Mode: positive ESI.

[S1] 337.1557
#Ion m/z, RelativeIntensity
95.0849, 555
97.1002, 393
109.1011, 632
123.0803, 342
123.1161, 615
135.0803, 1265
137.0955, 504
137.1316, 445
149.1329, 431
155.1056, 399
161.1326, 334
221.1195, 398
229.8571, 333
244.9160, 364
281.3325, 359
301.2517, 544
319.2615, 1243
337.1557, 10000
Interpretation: Fragments with one fitting formula: 161.1326 C12H17+, 149.1329 C11H17+, 137.1316 C10H17+, 135.0803 C9H11O+, 123.1161 C9H15+, 123.0803 C8H11O+, 109.1011 C8H13+, 95.0849 C7H11+. No confident formula. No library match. Retention time: 1035 s.

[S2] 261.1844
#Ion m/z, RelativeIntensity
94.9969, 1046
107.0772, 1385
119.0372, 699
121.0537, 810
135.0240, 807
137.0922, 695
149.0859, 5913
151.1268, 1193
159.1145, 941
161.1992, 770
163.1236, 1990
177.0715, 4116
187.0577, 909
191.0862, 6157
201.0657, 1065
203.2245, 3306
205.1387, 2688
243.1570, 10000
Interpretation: Ion formula C17H25O2+; adduct and structure open. A better scan would help confirm this. Some main peaks are unassigned, so the spectrum may be mixed. Retention time: 1057 s.

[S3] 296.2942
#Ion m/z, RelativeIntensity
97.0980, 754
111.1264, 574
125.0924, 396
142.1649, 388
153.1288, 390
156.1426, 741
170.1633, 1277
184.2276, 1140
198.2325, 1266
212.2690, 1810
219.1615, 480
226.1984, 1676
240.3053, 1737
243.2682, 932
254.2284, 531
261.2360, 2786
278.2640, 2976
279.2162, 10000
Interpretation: Ion formula C19H38NO+; adduct and structure open. A better scan would help confirm this. Some main peaks are unassigned, so the spectrum may be mixed. Retention time: 1074 s.

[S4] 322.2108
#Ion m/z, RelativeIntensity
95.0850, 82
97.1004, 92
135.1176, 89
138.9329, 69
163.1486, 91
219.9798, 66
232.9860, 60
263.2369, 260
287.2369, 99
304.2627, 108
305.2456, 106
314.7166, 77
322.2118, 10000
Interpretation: Fragments with one fitting formula: 163.1486 C12H19+, 97.1004 C7H13+, 95.0850 C7H11+. No confident formula. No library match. Retention time: 1103 s.

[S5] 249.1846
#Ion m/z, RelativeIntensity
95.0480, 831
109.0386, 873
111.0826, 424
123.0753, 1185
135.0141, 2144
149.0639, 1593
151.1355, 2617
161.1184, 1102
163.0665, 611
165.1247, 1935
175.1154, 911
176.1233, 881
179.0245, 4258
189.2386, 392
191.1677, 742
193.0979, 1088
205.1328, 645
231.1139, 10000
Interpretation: Ion formula C16H25O2+; adduct and structure open. A better scan would help confirm this. Some main peaks are unassigned, so the spectrum may be mixed. Retention time: 1030 s.

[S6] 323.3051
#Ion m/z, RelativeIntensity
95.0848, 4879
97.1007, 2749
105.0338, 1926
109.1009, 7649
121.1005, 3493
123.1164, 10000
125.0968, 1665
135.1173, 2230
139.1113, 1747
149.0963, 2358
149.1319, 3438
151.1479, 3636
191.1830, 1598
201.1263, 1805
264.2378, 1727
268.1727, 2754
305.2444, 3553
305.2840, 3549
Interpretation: Best ion formula, uncertain: C20H39N2O+. Retention time: 1094 s.
Assigned peaks: 95.0848: C7H11+; 97.1007: C7H13+; 105.0338: C7H5O+; 109.1009: C8H13+; 121.1005: C9H13+; 123.1164: C9H15+; 125.0968: C8H13O+ (loss of C12H26N2); 135.1173: C10H15+ (loss of C10H24N2O); 139.1113: C9H15O+ (loss of C11H24N2); 149.0963: C10H13O+ (loss of C10H26N2); 149.1319: C11H17+ (loss of C9H22N2O); 151.1479: C11H19+ (loss of C9H20N2O)

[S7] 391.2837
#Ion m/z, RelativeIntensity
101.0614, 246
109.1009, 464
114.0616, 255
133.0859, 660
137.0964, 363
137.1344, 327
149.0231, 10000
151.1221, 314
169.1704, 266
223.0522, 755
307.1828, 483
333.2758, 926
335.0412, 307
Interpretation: Ion C24H39O4+, likely [M+H]+ of C24H38O4; structure open. Retention time: 1036 s.
Assigned peaks: 109.1009: C8H13+; 149.0231: C8H5O3+
Structure candidates for C24H38O4 [M+H]+, most likely first: Dioctyl Phthalate, CCCCCCCCOC(=O)c1ccccc1C(=O)OCCCCCCCC, p=0.08; Diisooctyl phthalate, CC(C)CCCCCOC(=O)c1ccccc1C(=O)OCCCCCC(C)C, p=0.07; Di-n-2-propylpentylphthalate, CCCC(CCC)COC(=O)c1ccccc1C(=O)OCC(CCC)CCC, p=0.05; other, p=0.80

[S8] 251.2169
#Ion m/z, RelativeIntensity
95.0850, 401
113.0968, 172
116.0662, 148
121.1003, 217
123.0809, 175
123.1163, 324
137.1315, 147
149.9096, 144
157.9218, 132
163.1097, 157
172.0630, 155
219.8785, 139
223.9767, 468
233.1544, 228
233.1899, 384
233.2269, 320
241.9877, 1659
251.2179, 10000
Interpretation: No confident formula. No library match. Retention time: 1078 s.

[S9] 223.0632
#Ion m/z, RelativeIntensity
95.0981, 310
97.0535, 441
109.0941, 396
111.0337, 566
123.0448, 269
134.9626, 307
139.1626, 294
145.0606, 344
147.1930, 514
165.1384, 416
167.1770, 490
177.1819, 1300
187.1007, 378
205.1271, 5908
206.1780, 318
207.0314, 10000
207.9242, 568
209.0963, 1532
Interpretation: Reads as siloxane background ion. A better scan would help confirm this. Retention time: 1003 s.

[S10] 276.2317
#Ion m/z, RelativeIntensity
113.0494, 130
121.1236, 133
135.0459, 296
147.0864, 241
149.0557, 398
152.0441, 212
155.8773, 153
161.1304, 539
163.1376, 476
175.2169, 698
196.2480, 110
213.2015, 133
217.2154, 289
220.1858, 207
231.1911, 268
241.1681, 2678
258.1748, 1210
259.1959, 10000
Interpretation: Ion formula C18H30NO+; adduct and structure open. A better scan would help confirm this. Some main peaks are unassigned, so the spectrum may be mixed. Retention time: 1062 s.

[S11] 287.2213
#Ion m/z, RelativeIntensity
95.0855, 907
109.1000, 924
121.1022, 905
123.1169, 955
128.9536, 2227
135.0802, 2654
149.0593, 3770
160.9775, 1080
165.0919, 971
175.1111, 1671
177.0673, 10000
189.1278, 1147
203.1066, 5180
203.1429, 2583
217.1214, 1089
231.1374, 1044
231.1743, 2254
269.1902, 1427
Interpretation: Best ion formula, uncertain: C16H31O4+. A better scan would help confirm this. Retention time: 1050 s.

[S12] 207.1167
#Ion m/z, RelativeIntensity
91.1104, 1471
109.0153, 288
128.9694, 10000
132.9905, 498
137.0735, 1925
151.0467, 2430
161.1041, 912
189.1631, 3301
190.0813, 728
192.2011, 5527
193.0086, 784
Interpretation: Best ion formula, uncertain: C16H15+. A better scan would help confirm this. Some main peaks are unassigned, so the spectrum may be mixed. Retention time: 1048 s.

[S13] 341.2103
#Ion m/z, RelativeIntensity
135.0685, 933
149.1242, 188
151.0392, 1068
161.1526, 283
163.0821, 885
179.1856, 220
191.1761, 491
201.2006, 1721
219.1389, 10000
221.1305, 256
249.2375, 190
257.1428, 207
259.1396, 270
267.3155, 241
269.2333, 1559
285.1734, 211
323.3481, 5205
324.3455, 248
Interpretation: Ion formula C22H29O3+; adduct and structure open. A better scan would help confirm this. Retention time: 1065 s.

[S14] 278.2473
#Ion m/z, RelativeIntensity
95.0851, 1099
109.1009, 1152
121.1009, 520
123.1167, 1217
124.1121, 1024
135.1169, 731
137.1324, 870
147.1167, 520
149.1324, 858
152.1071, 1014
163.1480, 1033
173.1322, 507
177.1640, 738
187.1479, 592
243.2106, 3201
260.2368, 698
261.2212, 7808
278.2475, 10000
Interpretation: Tentatively the lipid FA 18:3 amide (C18H31NO, [M+H]+). Retention time: 1075 s.
Assigned peaks: 95.0851: C7H11+ (loss of C11H21NO); 109.1009: C8H13+ (loss of C10H19NO); 121.1009: C9H13+ (loss of C9H19NO); 123.1167: C9H15+ (loss of C9H17NO); 124.1121: C8H14N+ (loss of C10H18O); 135.1169: C10H15+ (loss of C8H17NO); 137.1324: C10H17+ (loss of C8H15NO); 147.1167: C11H15+ (loss of C7H17NO); 149.1324: C11H17+ (loss of C7H15NO); 152.1071: C9H14NO+ (loss of C9H18); 163.1480: C12H19+ (loss of C6H13NO); 177.1640: C13H21+ (loss of C5H11NO); 243.2106: C18H27+ (loss of H2O + NH3); 260.2368: C18H30N+ (loss of H2O); 261.2212: C18H29O+ (loss of NH3); 278.2475: C18H32NO+ precursor

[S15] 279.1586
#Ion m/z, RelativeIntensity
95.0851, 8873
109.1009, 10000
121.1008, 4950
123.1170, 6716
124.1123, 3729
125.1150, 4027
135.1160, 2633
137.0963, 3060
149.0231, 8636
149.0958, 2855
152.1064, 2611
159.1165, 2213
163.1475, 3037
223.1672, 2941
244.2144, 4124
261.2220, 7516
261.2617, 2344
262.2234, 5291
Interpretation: Ion C16H23O4+, likely [M+H]+ of C16H22O4; structure open. Likely class: Benzene and substituted derivatives. A better scan would help confirm this. Retention time: 1054 s.
Assigned peaks: 95.0851: C7H11+ (loss of C9H12O4); 109.1009: C8H13+ (loss of C8H10O4); 121.1008: C9H13+ (loss of C7H10O4); 123.1170: C9H15+ (loss of C7H8O4); 135.1160: C10H15+ (loss of C6H8O4); 137.0963: C9H13O+ (loss of C7H10O3); 149.0231: C8H5O3+ (loss of C8H18O); 149.0958: C10H13O+ (loss of C6H10O3); 159.1165: C12H15+ (loss of C4H8O4); 163.1475: C12H19+ (loss of C4H4O4)
Structure candidates for C16H22O4 [M+H]+, most likely first: Dibutyl phthalate, CCCCOC(=O)c1ccccc1C(=O)OCCCC, p=0.30; Diisobutyl phthalate, CC(C)COC(=O)c1ccccc1C(=O)OCC(C)C, p=0.06; other, p=0.64

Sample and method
Organism or sample type: Homo sapiens
Acquired on: LTQ Orbitrap Velos
Preparation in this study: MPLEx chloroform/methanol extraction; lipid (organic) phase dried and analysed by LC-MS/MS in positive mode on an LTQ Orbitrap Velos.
Sample: method: lipidomics, positive mode; time: 18 hours; treatment: mock infection; material: Calu-3 2B4 cells
Study: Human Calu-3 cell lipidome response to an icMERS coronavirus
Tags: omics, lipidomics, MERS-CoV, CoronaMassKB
